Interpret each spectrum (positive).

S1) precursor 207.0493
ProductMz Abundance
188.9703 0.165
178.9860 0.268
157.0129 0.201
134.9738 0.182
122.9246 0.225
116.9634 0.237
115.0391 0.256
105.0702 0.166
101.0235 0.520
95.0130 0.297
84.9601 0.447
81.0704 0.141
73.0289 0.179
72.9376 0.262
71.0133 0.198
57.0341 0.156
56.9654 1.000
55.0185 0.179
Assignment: Ion formula C7H11O7+; adduct and structure open. Elutes at 172 s.

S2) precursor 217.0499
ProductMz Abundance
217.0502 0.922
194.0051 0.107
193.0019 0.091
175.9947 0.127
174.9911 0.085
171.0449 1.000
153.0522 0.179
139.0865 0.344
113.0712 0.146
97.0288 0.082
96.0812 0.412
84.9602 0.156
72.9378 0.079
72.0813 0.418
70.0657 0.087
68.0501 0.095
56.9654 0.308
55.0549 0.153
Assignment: Ion formula C7H14NaO4S+; adduct and structure open. This ion alone may not settle the call. Elutes at 253 s.

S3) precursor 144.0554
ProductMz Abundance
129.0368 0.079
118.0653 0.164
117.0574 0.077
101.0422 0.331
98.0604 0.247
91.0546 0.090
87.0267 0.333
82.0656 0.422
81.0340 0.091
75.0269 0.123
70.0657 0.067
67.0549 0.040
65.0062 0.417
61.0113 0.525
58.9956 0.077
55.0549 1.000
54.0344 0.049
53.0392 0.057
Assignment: Small ions: 91.0546 C7H7+, 81.0340 C5H5O+, 70.0657 C4H8N+, 53.0392 C4H5+. Elutes at 261 s.

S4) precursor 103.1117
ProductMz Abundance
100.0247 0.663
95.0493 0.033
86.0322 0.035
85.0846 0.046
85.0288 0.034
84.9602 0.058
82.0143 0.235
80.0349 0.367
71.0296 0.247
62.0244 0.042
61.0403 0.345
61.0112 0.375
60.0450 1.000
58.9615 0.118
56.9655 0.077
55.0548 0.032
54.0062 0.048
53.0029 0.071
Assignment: Ion formula probably C6H15O+. The call may need more than this one scan. Much of the strong signal is not assigned to this ion. Elutes at 261 s.

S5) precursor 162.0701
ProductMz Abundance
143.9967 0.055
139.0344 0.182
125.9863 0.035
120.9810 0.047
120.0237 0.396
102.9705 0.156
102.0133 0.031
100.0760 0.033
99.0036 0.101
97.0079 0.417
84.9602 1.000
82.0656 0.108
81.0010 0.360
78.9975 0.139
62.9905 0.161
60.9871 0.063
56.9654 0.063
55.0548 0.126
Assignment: Neutral losses: C3H6 to 120.0237. Small ions: 82.0656 C5H8N+, 55.0548 C4H7+. Elutes at 264 s.

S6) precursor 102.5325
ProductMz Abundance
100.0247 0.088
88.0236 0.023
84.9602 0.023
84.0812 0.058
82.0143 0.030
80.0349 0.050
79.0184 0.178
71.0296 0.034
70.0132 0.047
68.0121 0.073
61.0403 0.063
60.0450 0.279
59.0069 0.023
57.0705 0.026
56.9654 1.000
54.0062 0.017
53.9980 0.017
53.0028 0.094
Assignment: Unassigned. Elutes at 266 s.

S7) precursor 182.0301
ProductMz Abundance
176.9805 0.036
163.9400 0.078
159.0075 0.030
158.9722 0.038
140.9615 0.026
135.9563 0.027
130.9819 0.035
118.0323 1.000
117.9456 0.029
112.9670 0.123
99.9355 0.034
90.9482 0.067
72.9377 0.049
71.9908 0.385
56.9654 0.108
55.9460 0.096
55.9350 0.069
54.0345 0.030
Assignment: Ranked ion formulas (unconfirmed): C5H12NO2S2+ 0.15. Elutes at 215 s.

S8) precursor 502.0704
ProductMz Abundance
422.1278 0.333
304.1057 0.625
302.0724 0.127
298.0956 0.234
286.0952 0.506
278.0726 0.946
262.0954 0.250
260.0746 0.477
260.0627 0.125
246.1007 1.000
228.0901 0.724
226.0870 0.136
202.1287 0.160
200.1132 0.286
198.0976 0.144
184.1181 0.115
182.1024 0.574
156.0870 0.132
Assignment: No confident match or formula. Elutes at 315 s.

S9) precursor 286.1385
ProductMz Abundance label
252.9436 0.046
250.0705 0.035
245.0995 0.092
218.8543 0.048
195.0172 0.033
176.9806 0.049
173.0119 0.036
161.0117 0.038
144.9950 0.032
140.0705 0.282 C7H10NO2+ (loss of C5H10N2O3)
124.0394 0.369 C6H6NO2+ (loss of C6H14N2O3)
116.9861 0.044
112.0759 0.535 C6H10NO+ (loss of C6H10N2O4)
98.9757 0.029
84.9603 0.099
72.9378 0.034
70.0657 1.000 C4H8N+
56.9655 0.094
Assignment: C12H20N3O5+; most likely C12H19N3O5 as [M+H]+. No structure assigned. Class: Carboxylic acids and derivatives. A better scan would help confirm this. (p = 0.89). Elutes at 260 s.
Structure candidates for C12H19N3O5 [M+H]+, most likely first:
CC(=O)N1CCCC1C(=O)NC(CCC(N)=O)C(=O)O (in silico): 0.12
not listed: 0.88

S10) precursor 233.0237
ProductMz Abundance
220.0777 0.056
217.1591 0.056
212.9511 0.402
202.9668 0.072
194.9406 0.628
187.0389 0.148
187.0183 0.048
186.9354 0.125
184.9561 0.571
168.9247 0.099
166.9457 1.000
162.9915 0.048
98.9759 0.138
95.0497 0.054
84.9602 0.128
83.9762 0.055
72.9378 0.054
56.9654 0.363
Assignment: Ion formula C7H14KO4S+; adduct and structure open. This ion alone may not settle the call. Much of the strong signal is not assigned to this ion. Elutes at 254 s.

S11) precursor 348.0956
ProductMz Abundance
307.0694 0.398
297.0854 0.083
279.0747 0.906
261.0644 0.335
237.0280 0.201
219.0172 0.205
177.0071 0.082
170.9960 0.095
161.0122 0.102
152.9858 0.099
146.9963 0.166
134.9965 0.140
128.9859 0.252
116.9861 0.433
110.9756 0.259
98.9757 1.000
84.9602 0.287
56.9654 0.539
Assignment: Reads as calcium adduct ion (CaC12H22NO8+). (p = 0.63). Elutes at 282 s.

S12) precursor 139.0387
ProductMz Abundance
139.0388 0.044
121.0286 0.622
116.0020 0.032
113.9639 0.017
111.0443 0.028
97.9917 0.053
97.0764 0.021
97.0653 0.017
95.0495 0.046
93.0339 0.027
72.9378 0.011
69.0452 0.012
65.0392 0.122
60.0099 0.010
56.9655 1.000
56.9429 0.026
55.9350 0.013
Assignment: C7H7O3+; most likely C7H6O3 as [M+H]+. No structure assigned. Much of the strong signal is not assigned to this ion. Elutes at 337 s.

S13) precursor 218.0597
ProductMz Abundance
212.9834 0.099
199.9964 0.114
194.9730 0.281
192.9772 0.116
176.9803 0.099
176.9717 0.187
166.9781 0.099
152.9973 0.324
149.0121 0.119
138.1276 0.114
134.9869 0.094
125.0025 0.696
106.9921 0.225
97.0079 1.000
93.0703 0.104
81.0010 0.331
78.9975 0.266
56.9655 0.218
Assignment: Small ions: 93.0703 C7H9+. Elutes at 280 s.

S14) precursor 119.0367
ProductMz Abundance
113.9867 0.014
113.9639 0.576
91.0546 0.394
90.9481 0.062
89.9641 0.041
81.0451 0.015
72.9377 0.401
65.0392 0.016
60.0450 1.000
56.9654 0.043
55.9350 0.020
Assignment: No annotation. Elutes at 318 s.

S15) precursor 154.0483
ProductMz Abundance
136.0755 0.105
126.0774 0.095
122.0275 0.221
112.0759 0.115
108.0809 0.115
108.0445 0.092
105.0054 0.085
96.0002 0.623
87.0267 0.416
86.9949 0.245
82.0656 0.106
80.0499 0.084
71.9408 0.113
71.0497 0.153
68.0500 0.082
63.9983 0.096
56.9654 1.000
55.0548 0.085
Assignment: Small ions: 108.0445 C6H6NO+, 82.0656 C5H8N+, 71.0497 C4H7O+, 68.0500 C4H6N+, 55.0548 C4H7+. Elutes at 260 s.

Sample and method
Sample origin: Arabidopsis thaliana
Mass spectrometer: Q Exactive
Setting: far-red enriched light
Material: leaves
Extract: methanol-water (1:1)
Treatment: wounding
Method: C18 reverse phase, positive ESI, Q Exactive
Genotype: sulfotransferase 2a mutant
Time: 0 h after wounding
Title: Athaliana WT mutant 0-6h positive mode
